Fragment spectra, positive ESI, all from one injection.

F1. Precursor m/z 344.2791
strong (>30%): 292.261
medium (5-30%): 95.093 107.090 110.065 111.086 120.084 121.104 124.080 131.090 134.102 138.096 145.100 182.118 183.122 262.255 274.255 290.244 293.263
Tentative composition C19H38NO4+. A better scan would help confirm this. Much of the strong signal is not assigned to this ion. RT = 4.9 min

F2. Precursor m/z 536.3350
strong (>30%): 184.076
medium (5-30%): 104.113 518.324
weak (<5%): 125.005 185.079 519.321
Likely formula C26H50NO8P ([M+H]+, ion C26H51NO8P+). Likely class: Glycerophospholipids. (p = 0.80). RT = 5.0 min

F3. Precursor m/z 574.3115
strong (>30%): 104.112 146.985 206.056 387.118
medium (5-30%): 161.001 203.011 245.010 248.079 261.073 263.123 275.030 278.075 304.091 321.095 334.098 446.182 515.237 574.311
Assigned ions: 515.237 C23H41NaO9P+, 387.118 C15H25NaO8P+, 275.030 C8H13NaO7P+, 206.056 C5H14NNaO4P+, 146.985 C4H4O4P+. Tentatively the lipid LPC 18:2;O2 (C26H50NO9P, [M+Na]+). (p = 0.52). RT = 5.1 min

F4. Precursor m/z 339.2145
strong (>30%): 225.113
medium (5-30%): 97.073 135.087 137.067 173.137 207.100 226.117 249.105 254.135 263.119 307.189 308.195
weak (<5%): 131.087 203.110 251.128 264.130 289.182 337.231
Tentative composition C19H31O5+. A better scan would help confirm this. (p = 0.71). RT = 5.1 min.
Candidates for C19H30O5 [M+H]+, with the chance of each: COc1c(C)c(CC=C(C)CCCCO)c(OC)c(OC)c1OC (12%); none of these (88%)

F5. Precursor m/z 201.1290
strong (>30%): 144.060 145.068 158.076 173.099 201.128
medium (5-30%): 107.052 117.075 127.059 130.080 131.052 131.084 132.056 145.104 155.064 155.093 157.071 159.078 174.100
Precursor loses C2H4 to 173.099, C4H8 to 145.068. RT = 5.1 min

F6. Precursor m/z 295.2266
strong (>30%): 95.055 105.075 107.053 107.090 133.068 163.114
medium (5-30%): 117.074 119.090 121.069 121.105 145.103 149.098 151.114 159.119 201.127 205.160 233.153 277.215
Composition C18H31O3+; not identified further. A better scan would help confirm this. Much of the strong signal is not assigned to this ion. RT = 5.1 min

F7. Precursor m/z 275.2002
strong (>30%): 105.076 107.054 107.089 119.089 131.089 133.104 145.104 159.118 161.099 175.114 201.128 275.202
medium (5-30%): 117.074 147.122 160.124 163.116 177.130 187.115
Tentative composition C18H27O2+. This ion alone may not settle the call. Much of the strong signal is not assigned to this ion. RT = 5.1 min

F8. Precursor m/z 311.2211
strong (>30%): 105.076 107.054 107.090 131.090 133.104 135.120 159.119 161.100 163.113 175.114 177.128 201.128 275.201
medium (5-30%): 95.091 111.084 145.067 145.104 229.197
Tentative composition C18H31O4+. This ion alone may not settle the call. Much of the strong signal is not assigned to this ion. RT = 5.2 min

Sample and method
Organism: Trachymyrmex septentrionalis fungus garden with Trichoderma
Instrument: impact
Extract: dichloromethane-methanol 2:1
Treatment: Trichoderma sp. JKS1921
Material: fungus garden
Title: Trachymyrmex septentrionalis fungus garden colonized with Trichoderma sp JKS1879 JKS1921 and JKS1884
